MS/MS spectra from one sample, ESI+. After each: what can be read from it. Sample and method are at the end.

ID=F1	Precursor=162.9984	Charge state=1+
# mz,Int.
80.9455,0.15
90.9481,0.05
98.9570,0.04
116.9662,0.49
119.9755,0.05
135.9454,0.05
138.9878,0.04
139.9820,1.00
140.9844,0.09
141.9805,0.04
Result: Likely inorganic or metal-containing ion. Elutes at 72 s.

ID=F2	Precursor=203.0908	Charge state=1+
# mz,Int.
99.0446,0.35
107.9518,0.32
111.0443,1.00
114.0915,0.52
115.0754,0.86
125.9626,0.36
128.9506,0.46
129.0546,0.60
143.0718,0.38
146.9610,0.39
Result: Likely formula C9H14O5 ([M+H]+, ion C9H15O5+). Elutes at 74 s.

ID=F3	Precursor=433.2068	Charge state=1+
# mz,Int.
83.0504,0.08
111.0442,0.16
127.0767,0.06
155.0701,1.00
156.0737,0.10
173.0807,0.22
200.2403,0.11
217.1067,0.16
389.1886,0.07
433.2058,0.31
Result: Tentatively 1,4,7,14,17,20-hexaoxacyclohexacosane-8,13,21,26-tetrone, O=C1CCCCC(=O)OCCOCCOC(=O)CCCCC(=O)OCCOCCO1 (C20H32O10, [M+H]+). Class: Carboxylic acids and derivatives. Elutes at 75 s.
Ranked candidates for C20H32O10 [M+H]+: 1,4,7,14,17,20-hexaoxacyclohexacosane-8,13,21,26-tetrone, O=C1CCCCC(=O)OCCOCCOC(=O)CCCCC(=O)OCCOCCO1 0.65 | other 0.35
Annotated peaks: 111.0442 C6H7O2+ | 155.0701 C8H11O3+ | 173.0807 C8H13O4+ | 217.1067 C10H17O5+ | 433.2058 C20H33O10+ (precursor)

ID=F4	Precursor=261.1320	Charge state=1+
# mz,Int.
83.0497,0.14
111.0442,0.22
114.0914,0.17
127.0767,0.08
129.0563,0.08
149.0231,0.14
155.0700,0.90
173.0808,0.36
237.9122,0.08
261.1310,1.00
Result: Probably not a sample metabolite as such: magnesium adduct ion, MgC12H19N3O2+. Elutes at 75 s.

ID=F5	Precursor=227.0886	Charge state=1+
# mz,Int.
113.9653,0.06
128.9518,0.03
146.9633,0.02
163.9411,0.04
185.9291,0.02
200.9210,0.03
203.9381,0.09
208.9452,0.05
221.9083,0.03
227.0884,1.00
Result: Likely inorganic or metal-containing ion. Elutes at 76 s.

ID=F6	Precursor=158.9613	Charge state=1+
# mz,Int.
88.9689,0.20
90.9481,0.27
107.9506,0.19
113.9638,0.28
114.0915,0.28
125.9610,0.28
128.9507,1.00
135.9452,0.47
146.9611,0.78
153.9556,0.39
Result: Likely inorganic or metal-containing ion. Elutes at 77 s.

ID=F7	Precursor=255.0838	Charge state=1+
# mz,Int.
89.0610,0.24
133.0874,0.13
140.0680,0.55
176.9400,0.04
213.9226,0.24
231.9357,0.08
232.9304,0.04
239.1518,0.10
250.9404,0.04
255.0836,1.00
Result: Tentative composition C10H16NaO6+. This ion alone may not settle the call. Elutes at 77 s.

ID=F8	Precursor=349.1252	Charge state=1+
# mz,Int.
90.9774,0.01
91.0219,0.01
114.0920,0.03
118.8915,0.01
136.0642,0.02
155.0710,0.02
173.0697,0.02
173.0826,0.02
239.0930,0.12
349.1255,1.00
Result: Low-mass fragments fit 173.0826 C9H9N4+, 155.0710 C8H11O3+, 114.0920 C6H12NO+. Candidate ion formulas, none certain: C14H17N6O5+ (score 0.22, explains 62%). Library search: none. Elutes at 77 s.

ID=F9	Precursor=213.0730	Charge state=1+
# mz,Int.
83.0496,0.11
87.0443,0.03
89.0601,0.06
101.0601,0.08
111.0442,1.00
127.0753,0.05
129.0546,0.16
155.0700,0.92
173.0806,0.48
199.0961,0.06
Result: Tentative composition C8H14NaO5+. Elutes at 77 s.
Ranked candidates for C8H14O5 [M+Na]+: 6-(2-hydroxyethoxy)-6-oxohexanoic acid, O=C(O)CCCCC(=O)OCCO 0.25 | 2-hydroxyethyl 3-(2-hydroxyethoxy)-2-methylprop-2-enoate, CC(=COCCO)C(=O)OCCO 0.04 | other 0.71
Annotated peaks: 83.0496 C5H7O+ | 89.0601 C4H9O2+ | 101.0601 C5H9O2+ | 111.0442 C6H7O2+ | 127.0753 C7H11O2+ | 129.0546 C6H9O3+ | 155.0700 C8H11O3+ | 173.0806 C8H13O4+

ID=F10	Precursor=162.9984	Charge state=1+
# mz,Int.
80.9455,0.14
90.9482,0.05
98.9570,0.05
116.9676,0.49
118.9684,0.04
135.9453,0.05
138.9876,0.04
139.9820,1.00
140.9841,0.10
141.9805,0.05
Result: Likely inorganic or metal-containing ion. Elutes at 78 s.

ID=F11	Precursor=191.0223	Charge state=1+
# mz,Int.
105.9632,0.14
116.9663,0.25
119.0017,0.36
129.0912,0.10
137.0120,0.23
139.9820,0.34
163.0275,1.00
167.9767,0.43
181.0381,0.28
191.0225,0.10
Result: Mass differences fit CO to 163.0275. No confident formula. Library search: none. Elutes at 78 s.

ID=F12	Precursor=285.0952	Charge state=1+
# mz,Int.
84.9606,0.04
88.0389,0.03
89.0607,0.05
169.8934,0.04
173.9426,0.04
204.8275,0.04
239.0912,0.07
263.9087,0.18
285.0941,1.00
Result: Mass differences fit CH2O2 to 239.0912. Low-mass fragments fit 88.0389 C3H6NO2+. No confident formula. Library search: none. Elutes at 78 s.

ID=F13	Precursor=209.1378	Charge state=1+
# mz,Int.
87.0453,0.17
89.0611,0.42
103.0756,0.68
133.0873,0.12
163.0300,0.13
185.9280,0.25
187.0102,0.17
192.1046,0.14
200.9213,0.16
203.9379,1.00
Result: Ion formula C9H21O5+; adduct and structure open. Some main peaks are unassigned, so the spectrum may be mixed. Elutes at 80 s.

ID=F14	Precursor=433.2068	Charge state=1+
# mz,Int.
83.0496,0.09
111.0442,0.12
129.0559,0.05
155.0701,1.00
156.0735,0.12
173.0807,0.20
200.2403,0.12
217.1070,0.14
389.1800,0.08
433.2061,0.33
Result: Tentatively 1,4,7,14,17,20-hexaoxacyclohexacosane-8,13,21,26-tetrone, O=C1CCCCC(=O)OCCOCCOC(=O)CCCCC(=O)OCCOCCO1 (C20H32O10, [M+H]+). Class: Carboxylic acids and derivatives. Elutes at 80 s.
Ranked candidates for C20H32O10 [M+H]+: 1,4,7,14,17,20-hexaoxacyclohexacosane-8,13,21,26-tetrone, O=C1CCCCC(=O)OCCOCCOC(=O)CCCCC(=O)OCCOCCO1 0.66 | other 0.34
Annotated peaks: 83.0496 C5H7O+ | 111.0442 C6H7O2+ | 155.0701 C8H11O3+ | 173.0807 C8H13O4+ | 217.1070 C10H17O5+ | 389.1800 C18H29O9+ | 433.2061 C20H33O10+ (precursor)

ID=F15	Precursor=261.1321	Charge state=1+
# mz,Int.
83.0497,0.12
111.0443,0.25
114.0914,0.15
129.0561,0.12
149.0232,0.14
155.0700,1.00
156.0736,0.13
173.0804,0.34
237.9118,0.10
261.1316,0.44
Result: Probably not a sample metabolite as such: magnesium adduct ion, MgC12H19N3O2+. Elutes at 81 s.

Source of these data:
MS platform: Q Exactive
Study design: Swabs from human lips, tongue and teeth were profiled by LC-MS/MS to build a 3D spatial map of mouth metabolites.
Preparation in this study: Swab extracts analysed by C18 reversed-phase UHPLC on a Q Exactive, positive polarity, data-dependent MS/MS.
Run type: standard
Method: C18 RP-UHPLC, Q Exactive, positive mode
Project: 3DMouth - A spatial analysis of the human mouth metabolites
